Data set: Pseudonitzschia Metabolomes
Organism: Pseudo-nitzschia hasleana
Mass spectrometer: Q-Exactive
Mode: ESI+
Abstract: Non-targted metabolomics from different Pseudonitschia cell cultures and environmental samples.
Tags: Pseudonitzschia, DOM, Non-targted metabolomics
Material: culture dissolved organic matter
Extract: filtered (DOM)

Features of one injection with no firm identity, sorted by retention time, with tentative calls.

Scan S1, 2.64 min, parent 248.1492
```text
230.138,6 (C11H20NO4+ (loss of H2O))
187.097,29 (C9H15O4+ (loss of C2H7NO))
157.086,5 (C8H13O3+ (loss of C3H9NO2))
155.071,10 (C8H11O3+ (loss of C3H11NO2))
127.075,99 (C7H11O2+)
122.027,54
111.044,7 (C6H7O2+)
109.065,36 (C7H9O+)
106.086,16 (C4H12NO2+)
105.001,5
88.076,100 (C4H10NO+)
85.065,41 (C5H9O+)
81.070,23 (C6H9+)
76.022,6
```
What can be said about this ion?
Likely formula C11H21NO5 ([M+H]+, ion C11H22NO5+).
Candidates for C11H21NO5 [M+H]+, with the chance of each: O=C(O)CCCCCC(=O)OCCNCCO (in silico), p=19%; 7-[bis(2-hydroxyethyl)amino]-7-oxoheptanoic acid, O=C(O)CCCCCC(=O)N(CCO)CCO, p=7%; other, p=74%

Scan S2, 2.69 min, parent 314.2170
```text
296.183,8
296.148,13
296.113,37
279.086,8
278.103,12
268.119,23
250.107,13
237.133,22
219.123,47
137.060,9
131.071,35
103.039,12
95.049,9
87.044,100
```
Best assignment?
Low-mass fragments fit 103.039 C4H7O3+, 95.049 C6H7O+, 87.044 C4H7O2+.

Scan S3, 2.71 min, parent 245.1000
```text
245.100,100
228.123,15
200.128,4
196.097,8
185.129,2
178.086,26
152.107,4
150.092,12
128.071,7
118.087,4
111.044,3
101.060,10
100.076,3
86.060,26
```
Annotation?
Composition C9H18NaO6+; not identified further. This ion alone may not settle the call.

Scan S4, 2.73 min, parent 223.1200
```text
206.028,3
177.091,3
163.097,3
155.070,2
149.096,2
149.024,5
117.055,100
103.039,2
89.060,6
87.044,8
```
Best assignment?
Low-mass fragments fit 89.060 C4H9O2+, 87.044 C4H7O2+.

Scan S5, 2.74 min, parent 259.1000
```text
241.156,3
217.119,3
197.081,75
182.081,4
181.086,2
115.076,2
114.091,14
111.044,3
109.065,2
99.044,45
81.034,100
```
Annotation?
Low-mass fragments fit 99.044 C5H7O2+, 81.034 C5H5O+.

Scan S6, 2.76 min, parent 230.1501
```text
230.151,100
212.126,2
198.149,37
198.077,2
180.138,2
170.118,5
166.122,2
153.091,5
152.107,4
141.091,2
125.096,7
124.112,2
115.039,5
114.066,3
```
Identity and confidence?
Low-mass fragments fit 170.118 C9H16NO2+, 166.122 C10H16NO+, 153.091 C9H13O2+, 152.107 C9H14NO+, 141.091 C8H13O2+, 125.096 C8H13O+, 124.112 C8H14N+, 115.039 C5H7O3+, 114.066 C4H8N3O+.

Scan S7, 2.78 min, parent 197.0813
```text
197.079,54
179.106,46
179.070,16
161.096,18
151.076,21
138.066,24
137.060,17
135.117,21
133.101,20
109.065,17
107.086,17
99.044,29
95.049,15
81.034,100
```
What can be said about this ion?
Losses from the precursor: H2O to 179.070, CH2O2 to 151.076, C2H4O2 to 137.060. Low-mass fragments fit 151.076 C9H11O2+, 138.066 C6H8N3O+, 137.060 C8H9O2+, 109.065 C7H9O+, 107.086 C8H11+, 99.044 C5H7O2+, 95.049 C6H7O+, 81.034 C5H5O+.

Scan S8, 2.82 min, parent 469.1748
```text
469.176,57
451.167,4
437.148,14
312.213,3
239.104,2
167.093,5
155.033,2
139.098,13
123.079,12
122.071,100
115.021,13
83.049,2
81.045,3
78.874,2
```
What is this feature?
Losses from the precursor: CH4O to 437.148. Low-mass fragments fit 167.093 C7H11N4O+, 139.098 C6H11N4+, 122.071 C6H8N3+. Candidate ion formulas, none certain: C20H29N4O7S+, score 0.13.

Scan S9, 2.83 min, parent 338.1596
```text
338.160,100 (C17H24NO6+ precursor)
320.188,1
320.156,2
320.117,2
302.105,1
274.107,1 (C15H16NO4+ (loss of C2H8O2))
210.112,2 (C11H16NO3+)
192.102,11 (C11H14NO2+)
164.107,14 (C10H14NO+)
136.062,1
111.044,8 (C6H7O2+)
83.049,2 (C5H7O+)
```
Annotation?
Best ion formula, uncertain: C17H24NO6+.

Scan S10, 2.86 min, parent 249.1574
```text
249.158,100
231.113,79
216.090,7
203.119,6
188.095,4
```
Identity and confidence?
Composition C12H22N2NaO2+; not identified further. This ion alone may not settle the call.

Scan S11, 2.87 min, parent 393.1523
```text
393.156,35 (C16H21N6O6+ precursor)
361.128,7
343.115,12 (C15H15N6O4+ (loss of CH6O2))
315.120,9 (C14H15N6O3+ (loss of C2H6O3))
286.093,100 (C13H12N5O3+)
260.114,6 (C12H14N5O2+)
258.099,7 (C12H12N5O2+)
257.115,8 (C12H13N6O+)
244.082,4
242.104,20 (C12H12N5O+)
240.088,22 (C12H10N5O+)
230.104,4 (C11H12N5O+)
216.088,99 (C10H10N5O+)
204.088,16 (C9H10N5O+)
```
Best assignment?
Best ion formula, uncertain: C16H21N6O6+.
Candidates for C16H20N6O6 [M+H]+, with the chance of each: COC(=O)NC(C(=O)OC)C(O)Cc1c(C)nc2n(C)c3nc[nH]c3c(=O)n12, p=25%; COC(Cc1c(C)nc2n(C)c3nc[nH]c3c(=O)n12)C(NC(=O)CO)C(=O)O (in silico), p=3%; other, p=72%

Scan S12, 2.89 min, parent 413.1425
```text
413.140,4 (C15H21N6O8+ precursor)
281.099,71 (C10H13N6O4+ from *n1cnc2c(NC(=O)NC(C(=O)O)C(C)O)ncnc21)
268.103,2
162.041,86 (C6H4N5O+)
136.062,100 (C5H6N5+ protonated adenine)
120.066,15 (C4H10NO3+ from *NC(C(=O)O)C(C)O)
```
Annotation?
[M+H]+ of C15H20N6O8, probably N6-Threonylcarbamoyladenosine, CC(O)C(NC(=O)Nc1ncnc2c1ncn2C1OC(CO)C(O)C1O)C(=O)O.
Candidates for C15H20N6O8 [M+H]+, with the chance of each: N6-Threonylcarbamoyladenosine, CC(O)C(NC(=O)Nc1ncnc2c1ncn2C1OC(CO)C(O)C1O)C(=O)O, p=76%; other, p=24%

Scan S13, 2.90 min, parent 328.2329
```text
328.235,5 (C14H34NO7+ precursor)
310.127,2
283.175,100 (C12H27O7+ (loss of C2H7N))
239.150,5 (C10H23O6+ (loss of C4H11NO))
195.123,6 (C8H19O5+)
177.112,24 (C8H17O4+)
133.086,66 (C6H13O3+)
107.070,2
89.060,77 (C4H9O2+)
87.044,2
```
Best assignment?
[M+NH4]+ of C14H30O7; best candidate, uncertain: CCOCCOCCOCCOCCOCCOCCO.
Candidates for C14H30O7 [M+NH4]+, with the chance of each: CCOCCOCCOCCOCCOCCOCCO, p=63%; other, p=37%

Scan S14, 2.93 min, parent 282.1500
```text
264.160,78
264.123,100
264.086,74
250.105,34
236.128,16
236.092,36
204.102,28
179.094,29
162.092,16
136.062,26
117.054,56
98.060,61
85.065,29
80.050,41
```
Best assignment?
Losses from the precursor: C6H6 to 204.102. Low-mass fragments fit 136.062 C5H6N5+, 117.054 C5H9O3+, 98.060 C5H8NO+, 85.065 C5H9O+, 80.050 C5H6N+. Often a marker: 136.062 (protonated adenine); isomers are possible.

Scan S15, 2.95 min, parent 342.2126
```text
324.108,25
297.154,100 (C12H25O8+ (loss of C2H7N))
295.892,19
279.144,14 (C12H23O7+ (loss of C2H9NO))
269.160,16 (C11H25O7+ (loss of C3H7NO))
251.148,16 (C11H23O6+ (loss of C3H9NO2))
191.091,15
177.113,21 (C8H17O4+)
175.097,16 (C8H15O4+)
133.086,43 (C6H13O3+)
131.071,37 (C6H11O3+)
103.039,96 (C4H7O3+)
89.060,67 (C4H9O2+)
87.044,80 (C4H7O2+)
```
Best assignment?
[M+NH4]+ of C14H28O8; a weak lead is CCOC(=O)COCCOCCOCCOCCOCCO or something close to it.
Candidates for C14H28O8 [M+NH4]+, with the chance of each: CCOC(=O)COCCOCCOCCOCCOCCO, p=42%; other, p=58%

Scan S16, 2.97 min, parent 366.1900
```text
366.192,100 (C19H28NO6+ precursor)
348.178,11
334.167,7
330.171,1 (C19H24NO4+ (loss of 2 H2O))
298.191,2
266.166,1
207.102,1 (C12H15O3+)
155.070,14 (C8H11O3+)
137.060,2 (C8H9O2+)
124.076,17 (C7H10NO+)
109.065,1 (C7H9O+)
97.065,1 (C6H9O+)
95.049,2 (C6H7O+)
91.054,1 (C7H7+)
```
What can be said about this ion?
Best ion formula, uncertain: C19H28NO6+.

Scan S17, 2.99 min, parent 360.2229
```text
360.225,6 (C14H34NO9+ precursor)
307.176,5 (C14H27O7+ (loss of 2 H2O + NH3))
219.123,10
175.096,5 (C8H15O4+)
133.086,4 (C6H13O3+)
131.070,25 (C6H11O3+)
117.091,3
113.060,8 (C6H9O2+)
95.049,4
89.060,9 (C4H9O2+)
87.044,100 (C4H7O2+)
```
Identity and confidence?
Best ion formula, uncertain: C14H34NO9+. This ion alone may not settle the call.

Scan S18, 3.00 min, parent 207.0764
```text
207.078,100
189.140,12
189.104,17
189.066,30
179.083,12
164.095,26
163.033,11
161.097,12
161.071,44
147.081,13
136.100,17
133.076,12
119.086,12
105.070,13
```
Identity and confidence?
Composition C10H11N2O3+; not identified further. This ion alone may not settle the call.

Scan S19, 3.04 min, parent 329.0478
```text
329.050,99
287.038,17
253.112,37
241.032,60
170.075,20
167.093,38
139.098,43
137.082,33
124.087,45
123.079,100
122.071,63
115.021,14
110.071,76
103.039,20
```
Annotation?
Composition C11H14NaO10+; not identified further. This ion alone may not settle the call.

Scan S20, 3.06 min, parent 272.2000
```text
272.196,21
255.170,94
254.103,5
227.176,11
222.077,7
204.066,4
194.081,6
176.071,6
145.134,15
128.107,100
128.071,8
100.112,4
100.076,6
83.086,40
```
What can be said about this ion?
Low-mass fragments fit 128.107 C7H14NO+, 100.076 C5H10NO+, 83.086 C6H11+.

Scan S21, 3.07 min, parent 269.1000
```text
269.100,100 (C11H18NaO6+ precursor)
251.088,10
223.096,6
209.081,6 (C11H13O4+ (loss of H5NaO2))
209.008,12
207.100,7 (C10H16NaO3+ (loss of CH2O3))
205.086,10
191.070,6 (C11H11O3+ (loss of H7NaO3))
181.085,9
177.091,8 (C11H13O2+ (loss of H5NaO4))
163.075,13 (C10H11O2+)
149.060,7 (C9H9O2+)
135.081,7 (C9H11O+)
97.065,7 (C6H9O+)
```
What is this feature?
Likely formula C11H18O6 ([M+Na]+, ion C11H18NaO6+).

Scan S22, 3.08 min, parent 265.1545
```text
265.155,100 (C14H21N2O3+ precursor)
247.144,77 (C14H19N2O2+ (loss of H2O))
247.107,5
237.116,8
233.092,2
229.133,3
220.091,7
219.150,19 (C13H19N2O+ (loss of CH2O2))
123.079,19
122.071,19
81.045,3
```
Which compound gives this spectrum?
Best ion formula, uncertain: C14H21N2O3+.

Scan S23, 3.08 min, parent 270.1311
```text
270.132,100 (C11H21NNaO5+ precursor)
252.124,9
252.088,12
238.071,5
235.096,5
224.092,8
210.150,4
210.077,4
206.081,5
150.055,4 (C8H8NO2+)
135.080,4 (C9H11O+)
125.060,4 (C7H9O2+)
124.076,9 (C7H10NO+)
117.055,19 (C5H9O3+)
```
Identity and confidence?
Best ion formula, uncertain: C11H21NNaO5+. This ion alone may not settle the call.

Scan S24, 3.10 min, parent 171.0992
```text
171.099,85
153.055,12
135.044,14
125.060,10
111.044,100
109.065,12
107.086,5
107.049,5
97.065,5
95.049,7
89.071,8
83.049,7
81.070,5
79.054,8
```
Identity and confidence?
Low-mass fragments fit 125.060 C7H9O2+, 111.044 C6H7O2+, 97.065 C6H9O+, 95.049 C6H7O+.

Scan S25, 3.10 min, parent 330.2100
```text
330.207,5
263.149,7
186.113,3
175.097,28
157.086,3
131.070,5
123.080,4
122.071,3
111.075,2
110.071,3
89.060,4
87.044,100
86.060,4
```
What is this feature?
Candidate ion formulas, none certain: C17H32NO3S+, score 0.50. Top candidate: [M+H]+ of C17H31NO3S. If C17H32NO3S+: main product ions: 131.070 C6H11O3+, 87.044 C4H7O2+.

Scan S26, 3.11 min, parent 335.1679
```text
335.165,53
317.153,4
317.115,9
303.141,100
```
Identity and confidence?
Losses from the precursor: CH4O to 303.141. Candidate ion formulas, none certain: C19H27O3S+, score 0.67. Top candidate: [M+H]+ of C19H26O3S.

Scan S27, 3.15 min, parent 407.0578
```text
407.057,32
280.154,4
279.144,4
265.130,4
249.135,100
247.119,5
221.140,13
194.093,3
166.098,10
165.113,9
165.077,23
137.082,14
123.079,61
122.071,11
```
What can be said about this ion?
Low-mass fragments fit 166.098 C8H12N3O+, 165.113 C8H13N4+, 137.082 C6H9N4+, 122.071 C6H8N3+.

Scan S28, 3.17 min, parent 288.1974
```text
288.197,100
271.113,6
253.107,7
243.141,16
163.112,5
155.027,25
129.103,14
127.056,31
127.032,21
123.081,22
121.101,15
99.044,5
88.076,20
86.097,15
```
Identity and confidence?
Losses from the precursor: C2H7N to 243.141. Low-mass fragments fit 163.112 C11H15O+, 123.081 C8H11O+, 121.101 C9H13+, 99.044 C5H7O2+, 88.076 C4H10NO+, 86.097 C5H12N+. Often a marker: 86.097 (leucine or isoleucine immonium); isomers are possible.

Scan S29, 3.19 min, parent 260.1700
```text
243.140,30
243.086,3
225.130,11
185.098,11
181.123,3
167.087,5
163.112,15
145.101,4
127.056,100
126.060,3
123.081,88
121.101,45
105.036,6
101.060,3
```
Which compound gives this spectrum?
No annotation.
